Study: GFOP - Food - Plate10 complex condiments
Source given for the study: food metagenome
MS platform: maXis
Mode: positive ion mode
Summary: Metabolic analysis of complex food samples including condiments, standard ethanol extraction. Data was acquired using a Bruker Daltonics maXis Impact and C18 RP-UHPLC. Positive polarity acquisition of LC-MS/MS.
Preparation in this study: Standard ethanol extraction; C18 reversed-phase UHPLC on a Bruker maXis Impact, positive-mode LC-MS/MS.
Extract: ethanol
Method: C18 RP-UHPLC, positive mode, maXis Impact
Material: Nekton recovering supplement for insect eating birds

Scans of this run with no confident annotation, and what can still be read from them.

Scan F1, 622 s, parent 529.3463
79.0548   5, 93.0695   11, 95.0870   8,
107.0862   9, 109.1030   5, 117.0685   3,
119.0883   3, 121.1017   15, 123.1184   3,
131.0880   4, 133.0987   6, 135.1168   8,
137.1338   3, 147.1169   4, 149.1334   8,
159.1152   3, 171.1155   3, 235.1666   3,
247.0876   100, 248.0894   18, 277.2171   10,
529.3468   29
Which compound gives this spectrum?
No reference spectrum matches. Formula: undetermined. Fragments with one fitting formula: 135.1168 C10H15+, 121.1017 C9H13+, 107.0862 C8H11+, 93.0695 C7H9+.

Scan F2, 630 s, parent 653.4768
319.2325   2, 335.2574   3, 338.2755   2,
339.2922   3, 363.1749   2, 373.2361   29,
374.2408   7, 375.2538   10 <C23H35O4+>, 376.2642   3,
394.2681   2, 650.5079   6, 651.4609   3,
651.5125   5, 653.4779   100 <C39H66NaO6+ precursor>
What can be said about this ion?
Ion formula probably C39H66NaO6+.

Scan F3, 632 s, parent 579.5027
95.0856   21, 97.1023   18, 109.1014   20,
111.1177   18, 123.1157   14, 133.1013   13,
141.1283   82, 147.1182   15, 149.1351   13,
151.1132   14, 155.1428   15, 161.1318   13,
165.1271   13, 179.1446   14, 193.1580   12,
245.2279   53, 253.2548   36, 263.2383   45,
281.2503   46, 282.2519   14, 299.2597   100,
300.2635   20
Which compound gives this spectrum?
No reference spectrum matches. Formula: undetermined. Fragments with one fitting formula: 161.1318 C12H17+, 133.1013 C10H13+, 111.1177 C8H15+, 109.1014 C8H13+, 95.0856 C7H11+.

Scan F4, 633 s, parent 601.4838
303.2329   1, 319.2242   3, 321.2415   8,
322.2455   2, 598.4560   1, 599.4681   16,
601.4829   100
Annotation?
Likely formula C36H66O5 ([M+Na]+, ion C36H66NaO5+).

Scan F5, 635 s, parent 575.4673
95.0861   1 <C7H11+>, 121.1023   1, 135.1185   1,
141.1279   2 <C9H17O+>, 147.1160   2 <C11H15+>, 149.1345   2,
161.1351   1, 163.1497   1, 165.1310   1,
179.1409   1, 263.2405   2, 277.2182   1,
279.2308   1 <C18H31O2+>, 281.2470   2 <C18H33O2+>, 299.2570   1 <C18H35O3+>,
319.1740   1, 319.2267   15 <C20H31O3+>, 320.2321   2,
572.0399   1, 573.4004   1, 573.4670   1,
575.4673   100 <C36H63O5+ precursor>
Which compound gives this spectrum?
Ion formula probably C36H63O5+. Confidence 0.81.

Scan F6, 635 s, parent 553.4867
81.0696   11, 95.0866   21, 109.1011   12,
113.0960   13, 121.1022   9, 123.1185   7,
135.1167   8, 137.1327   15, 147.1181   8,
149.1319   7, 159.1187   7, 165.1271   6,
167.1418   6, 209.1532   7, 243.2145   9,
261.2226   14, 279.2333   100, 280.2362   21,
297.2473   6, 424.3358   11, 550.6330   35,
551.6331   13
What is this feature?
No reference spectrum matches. Formula: undetermined. Fragments with one fitting formula: 149.1319 C11H17+, 137.1327 C10H17+, 135.1167 C10H15+, 109.1011 C8H13+, 81.0696 C6H9+.

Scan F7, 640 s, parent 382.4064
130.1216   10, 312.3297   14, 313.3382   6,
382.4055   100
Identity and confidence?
Composition C25H52NO+; not identified further. This scan alone may not settle the call.

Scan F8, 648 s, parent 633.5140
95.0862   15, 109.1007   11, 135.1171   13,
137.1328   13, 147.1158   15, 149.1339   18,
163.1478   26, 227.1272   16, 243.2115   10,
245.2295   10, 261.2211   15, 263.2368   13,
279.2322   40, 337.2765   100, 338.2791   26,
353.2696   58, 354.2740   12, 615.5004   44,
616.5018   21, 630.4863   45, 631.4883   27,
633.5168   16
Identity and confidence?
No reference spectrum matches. Formula: undetermined. Losses from the precursor: H2O to 615.5004. Fragments with one fitting formula: 163.1478 C12H19+, 137.1328 C10H17+, 135.1171 C10H15+, 109.1007 C8H13+, 95.0862 C7H11+.

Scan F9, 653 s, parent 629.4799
93.0705   4 <C7H9+>, 109.1029   4, 121.1005   3 <C9H13+>,
131.0883   3, 135.1146   3, 259.2074   4,
261.2220   4 <C18H29O+>, 277.2152   3 <C18H29O2+>, 317.2094   17 <C20H29O3+>,
318.2166   4, 335.2574   16 <C21H35O3+>, 337.2769   3,
339.2934   3, 351.2585   3, 373.2313   6,
626.4781   4, 627.4933   4, 629.4800   100 <C39H65O6+ precursor>
Identity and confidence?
Ion formula probably C39H65O6+. This scan alone may not settle the call. Confidence 0.75.

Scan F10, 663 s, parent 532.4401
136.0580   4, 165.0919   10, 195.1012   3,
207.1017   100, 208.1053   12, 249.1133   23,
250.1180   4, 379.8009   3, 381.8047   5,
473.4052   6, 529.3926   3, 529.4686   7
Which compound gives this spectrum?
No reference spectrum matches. Ranked ion formulas (unconfirmed): C30H62NO4S+ (43% of fragment height).

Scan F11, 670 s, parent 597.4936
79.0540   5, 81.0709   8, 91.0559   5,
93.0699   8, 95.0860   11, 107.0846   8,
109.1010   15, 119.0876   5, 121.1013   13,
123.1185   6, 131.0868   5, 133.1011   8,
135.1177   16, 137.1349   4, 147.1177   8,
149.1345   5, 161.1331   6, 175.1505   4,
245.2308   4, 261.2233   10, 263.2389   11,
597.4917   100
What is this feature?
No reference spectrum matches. Formula: undetermined. Fragments with one fitting formula: 161.1331 C12H17+, 135.1177 C10H15+, 133.1011 C10H13+, 121.1013 C9H13+, 109.1010 C8H13+, 107.0846 C8H11+, 95.0860 C7H11+, 93.0699 C7H9+, 79.0540 C6H7+.

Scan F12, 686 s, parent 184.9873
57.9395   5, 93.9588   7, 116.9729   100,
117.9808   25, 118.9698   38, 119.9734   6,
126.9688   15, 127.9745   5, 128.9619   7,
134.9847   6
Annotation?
Reads as inorganic or metal-containing ion. Confidence 0.80.

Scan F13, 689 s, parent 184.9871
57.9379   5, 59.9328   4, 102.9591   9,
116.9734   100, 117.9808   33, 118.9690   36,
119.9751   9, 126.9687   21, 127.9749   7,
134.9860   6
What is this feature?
Reads as inorganic or metal-containing ion. Confidence 0.80.

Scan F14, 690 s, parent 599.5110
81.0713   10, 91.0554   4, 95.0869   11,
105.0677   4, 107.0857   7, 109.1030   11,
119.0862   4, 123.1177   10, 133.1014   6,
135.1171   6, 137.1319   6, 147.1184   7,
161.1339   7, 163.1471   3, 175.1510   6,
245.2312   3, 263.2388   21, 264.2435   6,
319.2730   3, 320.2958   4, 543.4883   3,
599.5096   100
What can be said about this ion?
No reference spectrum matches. Formula: undetermined. Fragments with one fitting formula: 137.1319 C10H17+, 135.1171 C10H15+, 133.1014 C10H13+, 119.0862 C9H11+, 107.0857 C8H11+.

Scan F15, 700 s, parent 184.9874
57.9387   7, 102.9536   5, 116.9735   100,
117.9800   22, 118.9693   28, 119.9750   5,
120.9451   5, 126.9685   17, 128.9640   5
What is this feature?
Reads as inorganic or metal-containing ion. Confidence 0.80.

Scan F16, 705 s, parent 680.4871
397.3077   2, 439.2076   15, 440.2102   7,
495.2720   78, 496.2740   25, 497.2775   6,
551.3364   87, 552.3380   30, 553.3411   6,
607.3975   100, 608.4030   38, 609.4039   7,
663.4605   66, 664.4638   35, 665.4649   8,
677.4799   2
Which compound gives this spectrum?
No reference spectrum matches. Ranked ion formulas (unconfirmed): C35H71NO9P+ (72% of fragment height). Assuming C35H71NO9P+: assigned ions: 663.4605 C35H68O9P+, 607.3975 C31H60O9P+, 551.3364 C27H52O9P+, 495.2720 C23H44O9P+, 439.2076 C19H36O9P+. Losses from the precursor: NH3 to 663.4605.

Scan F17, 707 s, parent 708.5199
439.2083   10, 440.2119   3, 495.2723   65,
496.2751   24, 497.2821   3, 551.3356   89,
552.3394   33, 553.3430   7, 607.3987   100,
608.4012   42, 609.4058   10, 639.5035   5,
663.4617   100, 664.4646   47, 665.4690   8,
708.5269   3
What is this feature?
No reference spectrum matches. Ranked ion formulas (unconfirmed): C37H75NO9P+ (80% of fragment height). Losses from the precursor: C2H7N to 663.4617.

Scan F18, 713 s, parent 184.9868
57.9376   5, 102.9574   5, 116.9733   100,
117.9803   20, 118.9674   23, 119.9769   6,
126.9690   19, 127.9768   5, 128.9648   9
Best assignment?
Reads as inorganic or metal-containing ion. Confidence 0.80.

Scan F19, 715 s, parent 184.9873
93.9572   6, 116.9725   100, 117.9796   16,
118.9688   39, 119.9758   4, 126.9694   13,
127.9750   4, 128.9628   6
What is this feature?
Reads as inorganic or metal-containing ion. Confidence 0.80.

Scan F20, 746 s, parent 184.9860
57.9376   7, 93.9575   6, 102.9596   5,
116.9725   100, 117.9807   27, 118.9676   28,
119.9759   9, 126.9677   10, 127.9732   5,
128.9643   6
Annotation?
Reads as inorganic or metal-containing ion. Confidence 0.80.

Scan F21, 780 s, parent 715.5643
333.2050   8, 335.2189   60 <C18H32NaO4+>, 336.2236   14,
574.4933   3, 597.4887   9 <C39H65O4+ (C7H11Na lost)>, 598.4948   4,
619.4736   10, 713.5475   15, 715.5645   100 <C46H76NaO4+ precursor>
Best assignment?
Ion formula probably C46H76NaO4+. Likely class: Steroids and steroid derivatives. Confidence 0.67.

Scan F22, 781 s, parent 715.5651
95.0839   2, 333.2061   6 <C20H29O4+>, 335.2197   67 <C18H32NaO4+>,
336.2223   11, 337.2235   2, 597.4845   7,
598.4982   4, 619.4683   5 <C39H64NaO4+ (C7H12 lost)>, 620.4717   3,
713.4609   3, 713.5379   7, 715.5652   100 <C46H76NaO4+ precursor>
What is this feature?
Ion formula probably C46H76NaO4+. Likely class: Steroids and steroid derivatives. Confidence 0.67.

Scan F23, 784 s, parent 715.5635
120.9668   2, 333.2060   3 <C20H29O4+>, 335.1705   3,
335.2196   59 <C18H32NaO4+>, 336.2231   8, 573.4873   5,
574.4854   3, 597.4864   11, 598.4937   4,
619.4681   13 <C39H64NaO4+ (C7H12 lost)>, 620.4691   6, 712.5032   2,
713.5494   12, 715.5654   100 <C46H76NaO4+ precursor>
Identity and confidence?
Ion formula probably C46H76NaO4+. Likely class: Steroids and steroid derivatives. Confidence 0.67.

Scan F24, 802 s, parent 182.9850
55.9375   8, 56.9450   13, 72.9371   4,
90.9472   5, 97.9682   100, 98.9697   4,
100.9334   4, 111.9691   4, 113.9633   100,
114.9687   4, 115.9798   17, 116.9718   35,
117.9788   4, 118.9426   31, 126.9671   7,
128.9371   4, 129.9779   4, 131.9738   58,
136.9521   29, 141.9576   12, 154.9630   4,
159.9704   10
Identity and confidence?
Reads as inorganic or metal-containing ion. Confidence 0.80.
